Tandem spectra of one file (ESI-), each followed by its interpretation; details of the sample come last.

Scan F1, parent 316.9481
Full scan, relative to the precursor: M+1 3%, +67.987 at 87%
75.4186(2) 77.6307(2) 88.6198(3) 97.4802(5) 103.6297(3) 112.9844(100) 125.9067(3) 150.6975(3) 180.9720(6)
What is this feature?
Reads as salt cluster ion (C5HO6F6Na2-). A better scan would help confirm this. Elutes at 19.2 min. CE 25.

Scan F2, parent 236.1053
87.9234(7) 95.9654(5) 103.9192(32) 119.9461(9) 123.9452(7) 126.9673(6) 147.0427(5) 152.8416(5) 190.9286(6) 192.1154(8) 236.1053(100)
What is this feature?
Likely inorganic or metal-containing ion. A better scan would help confirm this. The spectrum may be mixed. Elutes at 19.0 min. CE 25.

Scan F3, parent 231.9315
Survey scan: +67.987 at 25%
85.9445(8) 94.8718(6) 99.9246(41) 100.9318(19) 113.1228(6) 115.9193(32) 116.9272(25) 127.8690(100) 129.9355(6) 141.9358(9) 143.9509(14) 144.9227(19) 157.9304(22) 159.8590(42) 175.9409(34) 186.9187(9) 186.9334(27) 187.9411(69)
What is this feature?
Likely inorganic or metal-containing ion. Elutes at 19.0 min. CE 25.

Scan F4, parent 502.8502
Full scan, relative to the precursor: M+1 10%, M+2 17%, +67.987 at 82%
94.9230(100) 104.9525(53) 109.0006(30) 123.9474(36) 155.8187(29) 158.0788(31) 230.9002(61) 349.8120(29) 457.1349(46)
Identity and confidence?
Likely inorganic or metal-containing ion. Elutes at 19.2 min. CE 25.

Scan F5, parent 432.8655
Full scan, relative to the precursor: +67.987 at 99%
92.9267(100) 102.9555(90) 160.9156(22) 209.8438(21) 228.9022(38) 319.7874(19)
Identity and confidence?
Likely inorganic or metal-containing ion. Elutes at 19.0 min. CE 25.

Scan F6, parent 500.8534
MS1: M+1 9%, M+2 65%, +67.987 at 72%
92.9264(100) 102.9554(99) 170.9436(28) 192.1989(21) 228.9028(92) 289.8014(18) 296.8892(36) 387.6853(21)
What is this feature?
Likely inorganic or metal-containing ion. Elutes at 19.2 min. CE 25.

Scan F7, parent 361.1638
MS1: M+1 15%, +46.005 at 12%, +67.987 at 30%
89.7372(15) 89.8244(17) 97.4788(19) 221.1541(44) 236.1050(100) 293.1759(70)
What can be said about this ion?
Likely formula C17H26O4 ([M-H+HCOONa]-, ion C18H26NaO6-). Another ion of the same compound would help confirm this. Elutes at 19.1 min. CE 25.
Assigned peaks: m/z 221.1541 C14H21O2- | m/z 236.1050 C13H16O4-• | m/z 293.1759 C17H25O4-

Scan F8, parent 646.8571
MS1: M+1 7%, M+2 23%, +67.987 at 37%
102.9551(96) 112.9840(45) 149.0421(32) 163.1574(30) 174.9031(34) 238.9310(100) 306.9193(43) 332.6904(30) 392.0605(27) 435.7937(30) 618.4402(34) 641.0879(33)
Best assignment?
Likely inorganic or metal-containing ion. Elutes at 19.2 min. CE 25.

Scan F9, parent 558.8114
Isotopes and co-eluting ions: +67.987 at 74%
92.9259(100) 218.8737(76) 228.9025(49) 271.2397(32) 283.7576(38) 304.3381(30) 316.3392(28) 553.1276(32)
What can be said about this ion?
Likely inorganic or metal-containing ion. A better scan would help confirm this. Elutes at 19.0 min. CE 25.

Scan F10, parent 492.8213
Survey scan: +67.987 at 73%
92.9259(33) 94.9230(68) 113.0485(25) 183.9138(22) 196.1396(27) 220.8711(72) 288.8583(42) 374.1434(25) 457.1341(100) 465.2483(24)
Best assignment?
Likely inorganic or metal-containing ion. Elutes at 19.2 min. CE 25.

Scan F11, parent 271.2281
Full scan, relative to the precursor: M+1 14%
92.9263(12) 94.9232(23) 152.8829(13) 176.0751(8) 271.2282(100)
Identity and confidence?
Ion formula probably C16H31O3-. Elutes at 19.2 min. CE 25.

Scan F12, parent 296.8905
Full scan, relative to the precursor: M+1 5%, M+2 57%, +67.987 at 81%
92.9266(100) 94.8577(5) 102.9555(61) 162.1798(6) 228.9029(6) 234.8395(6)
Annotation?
Likely inorganic or metal-containing ion. A better scan would help confirm this. Elutes at 19.2 min. CE 25.

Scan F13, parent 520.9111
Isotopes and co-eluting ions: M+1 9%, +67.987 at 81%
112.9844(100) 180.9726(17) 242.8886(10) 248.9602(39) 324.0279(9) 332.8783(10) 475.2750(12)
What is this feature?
Likely inorganic or metal-containing ion. Elutes at 19.1 min. CE 25.

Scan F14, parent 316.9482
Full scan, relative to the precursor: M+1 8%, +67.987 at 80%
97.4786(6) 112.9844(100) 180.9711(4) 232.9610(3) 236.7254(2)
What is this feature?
Likely inorganic or metal-containing ion. A better scan would help confirm this. Elutes at 19.1 min. CE 25.

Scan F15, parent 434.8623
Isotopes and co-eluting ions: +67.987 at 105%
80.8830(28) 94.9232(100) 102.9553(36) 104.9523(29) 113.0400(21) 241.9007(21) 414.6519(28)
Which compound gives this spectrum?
Likely inorganic or metal-containing ion. Elutes at 19.1 min. CE 25.

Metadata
Mass spectrometer: Thermo Q Exactive Orbitrap
Study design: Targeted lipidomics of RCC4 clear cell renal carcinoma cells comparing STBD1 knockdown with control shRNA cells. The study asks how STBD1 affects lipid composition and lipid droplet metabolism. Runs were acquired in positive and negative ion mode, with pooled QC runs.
Method: negative ion mode
Run type: pooled QC
Sample: material: Renal cancer cells (RCC4); chromatography: Reversed phase; ACQUITY UPLC CSH C18 (150 x 2.1mm,1.7um)
Study: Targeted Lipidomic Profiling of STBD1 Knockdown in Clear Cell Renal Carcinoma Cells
